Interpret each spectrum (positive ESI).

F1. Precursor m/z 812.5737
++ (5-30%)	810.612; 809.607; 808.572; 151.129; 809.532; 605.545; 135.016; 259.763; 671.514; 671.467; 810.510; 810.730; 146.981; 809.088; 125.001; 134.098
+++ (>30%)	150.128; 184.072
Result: Ion formula probably C45H83NO9P+. Observed at 51.6 min.
Peak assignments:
125.001 C2H6O4P+
134.098 C9H12N+
150.128 C10H16N+
184.072 C5H15NO4P+
671.467 C37H68O8P+ (C8H15NO lost)

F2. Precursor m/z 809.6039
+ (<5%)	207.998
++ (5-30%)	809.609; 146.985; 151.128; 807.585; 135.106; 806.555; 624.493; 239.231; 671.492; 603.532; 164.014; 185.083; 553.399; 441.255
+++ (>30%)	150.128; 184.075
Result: Ion formula probably C42H86N2O10P+. Observed at 51.8 min.
Peak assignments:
146.985 C4H4O4P+
150.128 C10H16N+
809.609 precursor

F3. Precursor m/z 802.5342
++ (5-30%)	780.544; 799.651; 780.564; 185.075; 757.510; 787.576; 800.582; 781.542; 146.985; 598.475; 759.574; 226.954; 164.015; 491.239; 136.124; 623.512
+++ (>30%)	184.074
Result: Ion formula probably C46H77NO8P+. Observed at 49.9 min.
Peak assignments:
146.985 C4H4O4P+
757.510 C45H74O7P+ (CH3NO lost)

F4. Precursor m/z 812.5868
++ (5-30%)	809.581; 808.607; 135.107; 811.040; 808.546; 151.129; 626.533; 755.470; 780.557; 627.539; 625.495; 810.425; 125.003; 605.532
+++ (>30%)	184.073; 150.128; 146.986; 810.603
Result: Ion formula probably C45H83NO9P+. Observed at 50.3 min.
Peak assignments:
146.986 C4H4O4P+
150.128 C10H16N+
184.073 C5H15NO4P+
625.495 C37H70O5P+ (C8H13NO4 lost)
627.539 C41H71O4+ (C4H12NO5P lost)
780.557 C44H79NO8P+ (CH4O lost)

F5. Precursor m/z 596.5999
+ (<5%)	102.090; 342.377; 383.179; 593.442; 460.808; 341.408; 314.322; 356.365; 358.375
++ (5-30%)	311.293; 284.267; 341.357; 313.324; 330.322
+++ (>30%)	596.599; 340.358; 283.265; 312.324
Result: Ion formula C38H78NO3+; adduct and structure open. This scan alone may not settle the call. Observed at 50.7 min.
Peak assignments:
283.265 C18H35O2+
311.293 C20H39O2+
312.324 C20H42NO+
340.358 C22H46NO+
342.377 C22H48NO+
596.599 precursor

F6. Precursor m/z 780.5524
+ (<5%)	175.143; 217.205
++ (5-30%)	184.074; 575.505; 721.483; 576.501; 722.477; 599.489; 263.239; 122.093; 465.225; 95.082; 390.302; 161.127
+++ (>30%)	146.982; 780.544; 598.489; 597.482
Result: Ion C42H80NNaO8P+, likely [M+Na]+ of C42H80NO8P; structure open. Observed at 51.1 min.
Peak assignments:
122.093 C6H13NNa+
263.239 C18H31O+
721.483 C39H71NaO8P+ (C3H9N lost)
722.477 C38H70NNaO8P+ (C4H10 lost)
780.544 precursor

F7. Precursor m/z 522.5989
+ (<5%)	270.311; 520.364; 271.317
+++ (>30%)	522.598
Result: Ion formula probably C36H76N+. Observed at 49.7 min.

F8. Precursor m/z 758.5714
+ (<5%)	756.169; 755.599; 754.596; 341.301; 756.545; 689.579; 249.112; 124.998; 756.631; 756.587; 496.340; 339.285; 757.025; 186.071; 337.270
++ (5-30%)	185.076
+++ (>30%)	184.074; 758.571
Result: Ion C42H81NO8P+, likely [M+H]+ of C42H80NO8P; structure open. Likely class: Glycerophospholipids. Observed at 52.8 min.

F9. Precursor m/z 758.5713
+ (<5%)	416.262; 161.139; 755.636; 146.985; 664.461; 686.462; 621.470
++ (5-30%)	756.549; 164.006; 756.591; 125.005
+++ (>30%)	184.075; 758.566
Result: Ion C42H81NO8P+, likely [M+H]+ of C42H80NO8P; structure open. Likely class: Glycerophospholipids. Observed at 53.9 min.
Peak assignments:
146.985 C4H4O4P+
758.566 precursor

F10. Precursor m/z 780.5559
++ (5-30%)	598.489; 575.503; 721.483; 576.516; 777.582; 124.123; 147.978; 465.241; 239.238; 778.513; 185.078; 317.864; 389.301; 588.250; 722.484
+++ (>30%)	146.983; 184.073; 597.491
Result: Tentatively the lipid PC 36:5 (C44H78NO8P, [M+H]+). Observed at 52.6 min.
Peak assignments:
146.983 C4H4O4P+
147.978 C3H3NO4P+
184.073 C5H15NO4P+
239.238 C16H31O+
465.241 C25H38O6P+
575.503 C37H67O4+
721.483 C41H70O8P+ (C3H9N lost)

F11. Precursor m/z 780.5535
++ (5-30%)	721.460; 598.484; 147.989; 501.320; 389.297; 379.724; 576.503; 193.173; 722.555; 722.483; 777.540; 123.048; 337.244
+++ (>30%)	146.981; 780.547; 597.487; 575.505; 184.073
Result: Tentatively the lipid PC 34:2 (C42H80NO8P, [M+Na]+). Observed at 52.1 min.
Peak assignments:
146.981 C2H5NaO4P+
780.547 precursor

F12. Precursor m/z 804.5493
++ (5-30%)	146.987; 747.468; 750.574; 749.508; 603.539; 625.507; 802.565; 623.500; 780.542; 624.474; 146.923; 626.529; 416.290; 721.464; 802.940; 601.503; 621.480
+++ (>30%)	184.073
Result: Ion C46H79NO8P+, likely [M+H]+ of C46H78NO8P; structure open. Likely class: Glycerophospholipids. Observed at 49.1 min.
Peak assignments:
184.073 C5H15NO4P+
416.290 C22H43NO4P+
603.539 C39H71O4+
749.508 C43H74O8P+ (C3H5N lost)

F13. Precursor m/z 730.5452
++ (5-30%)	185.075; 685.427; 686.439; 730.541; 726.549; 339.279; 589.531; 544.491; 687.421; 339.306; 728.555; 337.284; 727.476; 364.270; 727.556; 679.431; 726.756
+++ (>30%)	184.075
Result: Ion formula probably C40H77NO8P+. Observed at 49.4 min.
Peak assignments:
337.284 C18H42O3P+
339.306 C25H39+
589.531 C35H74O4P+ (C5H3NO4 lost)
730.541 precursor

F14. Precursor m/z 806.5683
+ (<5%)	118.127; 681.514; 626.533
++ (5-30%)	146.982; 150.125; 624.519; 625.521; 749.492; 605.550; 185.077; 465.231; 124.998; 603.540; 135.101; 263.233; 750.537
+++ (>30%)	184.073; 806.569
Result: Ion C46H81NO8P+, likely [M+H]+ of C46H80NO8P; structure open. This scan alone may not settle the call. Observed at 49.1 min.
Peak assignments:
135.101 C6H15O3+
184.073 C5H15NO4P+
603.540 C39H71O4+
750.537 C43H77NO7P+ (C3H4O lost)
806.569 precursor

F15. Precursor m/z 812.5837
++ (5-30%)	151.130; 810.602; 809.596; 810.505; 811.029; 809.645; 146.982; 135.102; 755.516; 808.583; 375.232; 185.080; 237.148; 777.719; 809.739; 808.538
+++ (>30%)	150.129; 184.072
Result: Ion formula probably C45H83NO9P+. Observed at 51.7 min.
Peak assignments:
135.102 C6H15O3+
150.129 C10H16N+
184.072 C5H15NO4P+
185.080 C9H13O4+
237.148 C14H21O3+
755.516 C42H76O9P+ (C3H7N lost)

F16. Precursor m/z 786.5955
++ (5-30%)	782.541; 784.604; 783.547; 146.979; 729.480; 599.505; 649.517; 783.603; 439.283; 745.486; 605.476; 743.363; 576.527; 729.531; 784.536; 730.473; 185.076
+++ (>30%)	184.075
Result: Ion formula probably C44H85NO8P+. Observed at 51.2 min.
Peak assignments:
439.283 C21H44O7P+

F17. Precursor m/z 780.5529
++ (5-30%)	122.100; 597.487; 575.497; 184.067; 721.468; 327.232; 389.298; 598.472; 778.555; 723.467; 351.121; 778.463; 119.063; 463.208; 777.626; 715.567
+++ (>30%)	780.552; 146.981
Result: Ion formula probably C44H79NO8P+. Observed at 54.2 min.

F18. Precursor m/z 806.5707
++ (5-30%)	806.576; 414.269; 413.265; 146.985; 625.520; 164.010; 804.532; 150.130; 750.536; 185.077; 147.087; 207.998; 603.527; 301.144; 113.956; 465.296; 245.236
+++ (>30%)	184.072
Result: Ion C46H81NO8P+, likely [M+H]+ of C46H80NO8P; structure open. Observed at 51.1 min.
Peak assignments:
146.985 C4H4O4P+
164.010 C4H7NO4P+
184.072 C5H15NO4P+
465.296 C23H46O7P+
750.536 C43H77NO7P+ (C3H4O lost)
806.576 precursor

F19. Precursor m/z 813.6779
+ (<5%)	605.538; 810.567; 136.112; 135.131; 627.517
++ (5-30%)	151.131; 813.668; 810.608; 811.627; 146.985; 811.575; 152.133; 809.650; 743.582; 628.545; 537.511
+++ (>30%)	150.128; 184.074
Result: Probably SM 42:2;O2, C47H93N2O6P, as [M+H]+. Observed at 50.8 min.
Peak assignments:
136.112 C9H14N+
146.985 C4H4O4P+
150.128 C10H16N+

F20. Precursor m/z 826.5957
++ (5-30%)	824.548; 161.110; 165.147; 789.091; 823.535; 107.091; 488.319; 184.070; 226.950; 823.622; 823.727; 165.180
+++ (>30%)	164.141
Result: Ion formula probably C46H85NO9P+. Much of the strong signal is not assigned to this ion. Observed at 53.5 min.

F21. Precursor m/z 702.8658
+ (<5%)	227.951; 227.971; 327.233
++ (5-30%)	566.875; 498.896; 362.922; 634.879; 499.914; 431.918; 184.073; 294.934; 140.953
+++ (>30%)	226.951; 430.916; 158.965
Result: Probably not a sample metabolite as such: salt cluster ion, C10H6O16F6Na9+. Observed at 54.5 min.

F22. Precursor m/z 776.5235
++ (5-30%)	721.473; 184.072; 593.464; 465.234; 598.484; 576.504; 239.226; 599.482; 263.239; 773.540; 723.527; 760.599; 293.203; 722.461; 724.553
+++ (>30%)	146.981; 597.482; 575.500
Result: Ion formula probably C44H75NO8P+. Observed at 49.9 min.
Peak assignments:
184.072 C5H15NO4P+
263.239 C18H31O+
721.473 C41H70O8P+ (C3H5N lost)

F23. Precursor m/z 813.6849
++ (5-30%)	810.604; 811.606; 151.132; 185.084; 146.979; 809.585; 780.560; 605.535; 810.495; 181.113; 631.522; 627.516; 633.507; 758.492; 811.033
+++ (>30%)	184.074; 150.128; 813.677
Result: Ion formula probably C47H94N2O6P+. Observed at 50.1 min.
Peak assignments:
150.128 C10H16N+
605.535 C34H74N2O4P+
627.516 C37H72O5P+ (C10H22N2O lost)
631.522 C35H72N2O5P+ (C12H22O lost)
813.677 precursor

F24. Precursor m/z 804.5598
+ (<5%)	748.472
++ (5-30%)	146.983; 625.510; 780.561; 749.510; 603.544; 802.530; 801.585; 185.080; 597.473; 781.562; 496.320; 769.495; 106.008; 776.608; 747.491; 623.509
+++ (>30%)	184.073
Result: Ion C46H79NO8P+, likely [M+H]+ of C46H78NO8P; structure open. Likely class: Glycerophospholipids. Observed at 49.8 min.
Peak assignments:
146.983 C4H4O4P+
184.073 C5H15NO4P+
185.080 C9H13O4+
496.320 C27H47NO5P+
747.491 C43H72O8P+ (C3H7N lost)
749.510 C43H74O8P+ (C3H5N lost)

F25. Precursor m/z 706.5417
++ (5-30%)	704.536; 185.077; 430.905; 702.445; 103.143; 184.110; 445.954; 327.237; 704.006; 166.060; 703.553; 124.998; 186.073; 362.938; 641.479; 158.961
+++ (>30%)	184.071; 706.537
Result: Probably PC 30:0, C38H76NO8P, as [M+H]+. Observed at 53.5 min.
Peak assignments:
184.071 C5H15NO4P+
706.537 precursor

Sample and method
Sample origin: Homo sapiens
Instrument: maXis
Study design: Metabolomics of human cystic fibrosis lung tissue samples analysed by mass spectrometry.
Method: maXis instrument
Clinical group: cystic fibrosis
Material: lung tissue
Study: CysticFibrosis LungTissue
Tags: Cysticn Fibrosis, lung
